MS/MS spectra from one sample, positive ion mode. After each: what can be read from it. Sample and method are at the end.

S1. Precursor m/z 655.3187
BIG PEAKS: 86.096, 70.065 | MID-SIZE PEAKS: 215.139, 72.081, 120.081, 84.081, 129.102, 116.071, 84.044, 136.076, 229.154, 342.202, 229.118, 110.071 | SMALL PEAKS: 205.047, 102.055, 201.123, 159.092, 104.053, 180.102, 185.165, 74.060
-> Ranked ion formulas (unconfirmed): C33H48N2NaO10+ (score 0.10, explains 94%). By mass alone: 116.071 C5H10NO2+, 86.096 C5H12N+, 84.081 C5H10N+, 72.081 C4H10N+, 70.065 C4H8N+. Often a marker: 86.096 (leucine or isoleucine immonium), 84.081 (lysine or pipecolate immonium), 70.065 (proline immonium); isomers are possible. RT = 2.8 min

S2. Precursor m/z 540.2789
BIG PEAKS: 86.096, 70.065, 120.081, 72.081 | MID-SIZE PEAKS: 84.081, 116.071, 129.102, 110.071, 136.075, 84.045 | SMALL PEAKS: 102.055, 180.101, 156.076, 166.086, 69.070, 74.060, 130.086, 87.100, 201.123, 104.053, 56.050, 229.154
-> By mass alone: 116.071 C5H10NO2+, 86.096 C5H12N+, 84.081 C5H10N+, 72.081 C4H10N+, 70.065 C4H8N+. Often a marker: 86.096 (leucine or isoleucine immonium), 84.081 (lysine or pipecolate immonium), 70.065 (proline immonium); isomers are possible. RT = 2.7 min

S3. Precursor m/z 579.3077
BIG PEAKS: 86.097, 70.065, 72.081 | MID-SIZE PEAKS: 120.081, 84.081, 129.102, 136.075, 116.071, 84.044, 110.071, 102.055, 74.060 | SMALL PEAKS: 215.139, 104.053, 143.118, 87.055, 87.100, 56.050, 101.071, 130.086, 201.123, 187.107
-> By mass alone: 116.071 C5H10NO2+, 86.097 C5H12N+, 84.081 C5H10N+, 72.081 C4H10N+, 70.065 C4H8N+. Often a marker: 86.097 (leucine or isoleucine immonium), 84.081 (lysine or pipecolate immonium), 70.065 (proline immonium); isomers are possible. RT = 2.5 min

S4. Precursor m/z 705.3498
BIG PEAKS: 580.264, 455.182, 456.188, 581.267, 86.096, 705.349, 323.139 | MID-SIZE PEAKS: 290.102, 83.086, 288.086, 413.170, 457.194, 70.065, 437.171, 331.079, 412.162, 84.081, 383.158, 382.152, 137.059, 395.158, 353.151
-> By mass alone: 86.096 C5H12N+, 84.081 C5H10N+, 83.086 C6H11+, 70.065 C4H8N+. Often a marker: 86.096 (leucine or isoleucine immonium); isomers are possible. RT = 4.0 min

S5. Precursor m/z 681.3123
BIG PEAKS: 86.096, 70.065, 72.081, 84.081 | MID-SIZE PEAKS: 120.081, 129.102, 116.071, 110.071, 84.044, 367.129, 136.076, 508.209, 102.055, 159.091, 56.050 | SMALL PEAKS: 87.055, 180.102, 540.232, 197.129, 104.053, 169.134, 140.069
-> By mass alone: 116.071 C5H10NO2+, 86.096 C5H12N+, 84.081 C5H10N+, 72.081 C4H10N+, 70.065 C4H8N+. Often a marker: 86.096 (leucine or isoleucine immonium), 84.081 (lysine or pipecolate immonium), 70.065 (proline immonium); isomers are possible. RT = 2.9 min

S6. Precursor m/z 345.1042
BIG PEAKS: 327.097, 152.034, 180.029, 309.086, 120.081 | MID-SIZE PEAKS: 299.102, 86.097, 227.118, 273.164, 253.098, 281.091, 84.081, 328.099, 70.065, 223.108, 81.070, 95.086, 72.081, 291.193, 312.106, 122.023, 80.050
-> Ranked ion formulas (unconfirmed): C15H18N2NaO6+ (score 0.22, explains 79%). By mass alone: 95.086 C7H11+, 86.097 C5H12N+, 84.081 C5H10N+, 81.070 C6H9+, 70.065 C4H8N+. Often a marker: 86.097 (leucine or isoleucine immonium), 84.081 (lysine or pipecolate immonium), 70.065 (proline immonium); isomers are possible. RT = 2.9 min

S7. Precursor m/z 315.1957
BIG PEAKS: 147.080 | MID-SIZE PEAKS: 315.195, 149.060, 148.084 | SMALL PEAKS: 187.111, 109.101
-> Fragments: 187.111 C13H15O+, 149.060 C9H9O2+, 147.080 C10H11O+, 109.101 C8H13+. Ion C20H27O3+, likely [M+H]+ of C20H26O3; structure open. RT = 4.2 min.
Ranked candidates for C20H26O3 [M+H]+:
CC(C)c1ccc2c(c1)C(=O)CC1C(C)(C(=O)O)CCCC21C 0.30
C=C(C)c1ccc2c(c1)CCC1C(C)(CCCC1(C)C(=O)O)O2 0.04
12-Oxograndiflorenic acid, C=C1CC23CCC4C(C)(C(=O)O)CCCC4(C)C2=CC(=O)C1C3 0.03
not listed 0.63

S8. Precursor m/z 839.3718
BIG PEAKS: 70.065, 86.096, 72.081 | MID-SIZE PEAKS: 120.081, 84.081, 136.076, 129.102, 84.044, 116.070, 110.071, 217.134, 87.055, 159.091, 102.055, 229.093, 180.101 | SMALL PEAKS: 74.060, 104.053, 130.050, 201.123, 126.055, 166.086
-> By mass alone: 86.096 C5H12N+, 84.081 C5H10N+, 84.044 C4H6NO+, 72.081 C4H10N+, 70.065 C4H8N+. Often a marker: 84.081 (lysine or pipecolate immonium), 84.044 (glutamate or glutamine fragment), 70.065 (proline immonium); isomers are possible. RT = 2.9 min

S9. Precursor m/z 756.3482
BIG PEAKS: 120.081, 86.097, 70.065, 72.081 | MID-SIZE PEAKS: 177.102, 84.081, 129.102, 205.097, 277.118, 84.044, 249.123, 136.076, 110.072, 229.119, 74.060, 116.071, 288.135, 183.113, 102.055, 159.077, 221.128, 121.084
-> Ranked ion formulas (unconfirmed): C43H54N3O5S2+ (score 0.25, explains 100%). By mass alone: 86.097 C5H12N+, 84.081 C5H10N+, 84.044 C4H6NO+, 72.081 C4H10N+, 70.065 C4H8N+. Often a marker: 86.097 (leucine or isoleucine immonium), 84.081 (lysine or pipecolate immonium), 84.044 (glutamate or glutamine fragment); isomers are possible. RT = 2.9 min

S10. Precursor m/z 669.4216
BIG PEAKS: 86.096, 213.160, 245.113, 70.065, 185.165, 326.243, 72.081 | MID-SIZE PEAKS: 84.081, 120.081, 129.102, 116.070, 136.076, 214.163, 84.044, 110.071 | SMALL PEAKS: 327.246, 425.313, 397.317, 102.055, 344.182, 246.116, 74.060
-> By mass alone: 116.070 C5H10NO2+, 86.096 C5H12N+, 84.081 C5H10N+, 72.081 C4H10N+, 70.065 C4H8N+. Often a marker: 86.096 (leucine or isoleucine immonium), 84.081 (lysine or pipecolate immonium), 70.065 (proline immonium); isomers are possible. RT = 2.6 min

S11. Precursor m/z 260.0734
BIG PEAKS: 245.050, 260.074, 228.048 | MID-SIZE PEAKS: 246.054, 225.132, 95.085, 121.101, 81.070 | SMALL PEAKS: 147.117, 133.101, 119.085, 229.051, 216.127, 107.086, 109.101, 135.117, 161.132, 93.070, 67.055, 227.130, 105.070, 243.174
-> Ranked ion formulas (unconfirmed): C14H14NO2S+ (score 0.66, explains 65%); C8H15NNaO7+ (score 0.09, explains 52%). If C14H14NO2S+: assigned ions: 228.048 C13H10NOS+, 81.070 C6H9+. Losses from the precursor: CH4O to 228.048. RT = 4.9 min

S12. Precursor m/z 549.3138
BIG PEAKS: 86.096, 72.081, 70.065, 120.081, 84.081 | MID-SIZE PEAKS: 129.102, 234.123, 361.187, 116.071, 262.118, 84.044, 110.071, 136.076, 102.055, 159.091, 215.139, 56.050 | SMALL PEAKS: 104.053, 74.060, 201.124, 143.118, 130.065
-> By mass alone: 116.071 C5H10NO2+, 86.096 C5H12N+, 84.081 C5H10N+, 72.081 C4H10N+, 70.065 C4H8N+. Often a marker: 86.096 (leucine or isoleucine immonium), 84.081 (lysine or pipecolate immonium), 70.065 (proline immonium); isomers are possible. RT = 2.4 min

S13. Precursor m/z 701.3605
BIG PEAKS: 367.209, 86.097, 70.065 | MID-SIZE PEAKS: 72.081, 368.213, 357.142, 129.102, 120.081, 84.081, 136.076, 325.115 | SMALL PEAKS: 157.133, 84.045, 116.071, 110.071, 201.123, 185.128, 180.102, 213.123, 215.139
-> By mass alone: 86.097 C5H12N+, 84.081 C5H10N+, 84.045 C4H6NO+, 72.081 C4H10N+, 70.065 C4H8N+. Often a marker: 86.097 (leucine or isoleucine immonium), 70.065 (proline immonium); isomers are possible. RT = 3.0 min

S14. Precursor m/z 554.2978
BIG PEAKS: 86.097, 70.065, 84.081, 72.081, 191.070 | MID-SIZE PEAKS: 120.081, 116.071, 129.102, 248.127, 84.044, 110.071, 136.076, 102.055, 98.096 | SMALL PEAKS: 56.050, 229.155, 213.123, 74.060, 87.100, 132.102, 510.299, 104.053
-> By mass alone: 116.071 C5H10NO2+, 86.097 C5H12N+, 84.081 C5H10N+, 72.081 C4H10N+, 70.065 C4H8N+. Often a marker: 86.097 (leucine or isoleucine immonium), 84.081 (lysine or pipecolate immonium), 70.065 (proline immonium); isomers are possible. RT = 2.7 min

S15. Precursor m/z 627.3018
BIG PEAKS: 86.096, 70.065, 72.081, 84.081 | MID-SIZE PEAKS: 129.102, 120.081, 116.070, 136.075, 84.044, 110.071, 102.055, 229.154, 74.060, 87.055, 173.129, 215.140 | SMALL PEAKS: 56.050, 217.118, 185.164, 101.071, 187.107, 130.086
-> By mass alone: 116.070 C5H10NO2+, 86.096 C5H12N+, 84.081 C5H10N+, 72.081 C4H10N+, 70.065 C4H8N+. Often a marker: 86.096 (leucine or isoleucine immonium), 84.081 (lysine or pipecolate immonium), 70.065 (proline immonium); isomers are possible. RT = 2.5 min

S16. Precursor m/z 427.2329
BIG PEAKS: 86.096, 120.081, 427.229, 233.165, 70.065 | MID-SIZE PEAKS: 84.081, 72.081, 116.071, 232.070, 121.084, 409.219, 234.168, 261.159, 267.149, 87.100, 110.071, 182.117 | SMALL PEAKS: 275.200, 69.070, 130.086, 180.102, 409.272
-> Ranked ion formulas (unconfirmed): C23H31N4O4+ (score 0.72, explains 93%). Top candidate: [M+H]+ of C23H30N4O4. If C23H31N4O4+: fragment formulas: 233.165 C14H21N2O+, 86.096 C5H12N+. RT = 3.0 min

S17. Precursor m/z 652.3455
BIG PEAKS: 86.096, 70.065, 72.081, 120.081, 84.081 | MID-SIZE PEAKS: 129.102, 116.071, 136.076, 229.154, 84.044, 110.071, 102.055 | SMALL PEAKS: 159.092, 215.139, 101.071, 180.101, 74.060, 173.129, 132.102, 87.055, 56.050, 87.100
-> By mass alone: 116.071 C5H10NO2+, 86.096 C5H12N+, 84.081 C5H10N+, 72.081 C4H10N+, 70.065 C4H8N+. Often a marker: 86.096 (leucine or isoleucine immonium), 84.081 (lysine or pipecolate immonium), 70.065 (proline immonium); isomers are possible. RT = 2.8 min

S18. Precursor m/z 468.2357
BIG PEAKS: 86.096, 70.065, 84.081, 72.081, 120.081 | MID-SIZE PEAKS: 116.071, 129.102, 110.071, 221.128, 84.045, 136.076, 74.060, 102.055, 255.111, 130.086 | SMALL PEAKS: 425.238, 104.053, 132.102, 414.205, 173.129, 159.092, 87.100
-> Ranked ion formulas (unconfirmed): C19H38N3O8S+ (score 0.09, explains 97%). By mass alone: 116.071 C5H10NO2+, 86.096 C5H12N+, 84.081 C5H10N+, 72.081 C4H10N+, 70.065 C4H8N+. Often a marker: 86.096 (leucine or isoleucine immonium), 84.081 (lysine or pipecolate immonium), 70.065 (proline immonium); isomers are possible. RT = 2.5 min

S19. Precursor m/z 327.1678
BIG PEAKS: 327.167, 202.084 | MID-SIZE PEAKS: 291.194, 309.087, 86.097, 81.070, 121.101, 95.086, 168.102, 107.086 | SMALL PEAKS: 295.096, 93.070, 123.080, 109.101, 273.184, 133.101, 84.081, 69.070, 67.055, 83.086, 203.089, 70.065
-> By mass alone: 121.101 C9H13+, 107.086 C8H11+, 95.086 C7H11+, 86.097 C5H12N+, 81.070 C6H9+. Often a marker: 86.097 (leucine or isoleucine immonium); isomers are possible. RT = 3.4 min

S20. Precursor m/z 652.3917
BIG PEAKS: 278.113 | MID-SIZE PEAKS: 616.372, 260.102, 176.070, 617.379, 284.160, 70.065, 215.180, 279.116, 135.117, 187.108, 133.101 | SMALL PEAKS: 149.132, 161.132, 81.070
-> Losses from the precursor: 2 H2O to 616.372. By mass alone: 149.132 C11H17+, 135.117 C10H15+, 133.101 C10H13+, 70.065 C4H8N+. RT = 4.4 min

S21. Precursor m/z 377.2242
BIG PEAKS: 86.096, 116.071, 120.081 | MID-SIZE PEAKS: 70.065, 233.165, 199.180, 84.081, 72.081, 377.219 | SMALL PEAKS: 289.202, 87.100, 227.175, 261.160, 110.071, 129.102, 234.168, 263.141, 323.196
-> Ranked ion formulas (unconfirmed): C21H33N2O2S+ (score 0.16, explains 82%). By mass alone: 116.071 C5H10NO2+, 86.096 C5H12N+, 84.081 C5H10N+, 72.081 C4H10N+, 70.065 C4H8N+. Often a marker: 86.096 (leucine or isoleucine immonium), 84.081 (lysine or pipecolate immonium), 70.065 (proline immonium); isomers are possible. RT = 2.4 min

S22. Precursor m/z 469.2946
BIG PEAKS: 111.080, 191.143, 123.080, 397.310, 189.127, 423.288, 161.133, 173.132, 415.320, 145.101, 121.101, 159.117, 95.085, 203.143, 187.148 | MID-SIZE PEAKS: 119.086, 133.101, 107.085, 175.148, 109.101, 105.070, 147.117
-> Assigned ions: 191.143 C13H19O+, 111.080 C7H11O+. Ion C29H41O5+, likely [M+H]+ of C29H40O5; structure open. RT = 5.0 min

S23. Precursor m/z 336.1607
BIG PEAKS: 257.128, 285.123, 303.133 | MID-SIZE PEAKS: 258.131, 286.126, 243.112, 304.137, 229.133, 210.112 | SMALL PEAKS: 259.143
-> Reads as metal adduct ion. RT = 3.1 min

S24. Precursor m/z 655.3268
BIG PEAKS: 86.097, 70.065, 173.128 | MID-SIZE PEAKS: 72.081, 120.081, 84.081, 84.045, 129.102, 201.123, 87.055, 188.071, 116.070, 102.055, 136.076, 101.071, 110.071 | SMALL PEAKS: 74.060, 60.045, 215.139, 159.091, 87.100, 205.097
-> Best ion formula, uncertain: C27H48N6NaO11+. This ion alone may not settle the call. RT = 2.6 min

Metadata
Organism or sample type: Mus musculus
Acquired on: Q Exactive
Preparation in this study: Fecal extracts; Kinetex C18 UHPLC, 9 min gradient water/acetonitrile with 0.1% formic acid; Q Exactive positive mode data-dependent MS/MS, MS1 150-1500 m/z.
Strain: C57BL/6N
Method: C18 UHPLC, Q Exactive, positive mode
Material: feces
Project: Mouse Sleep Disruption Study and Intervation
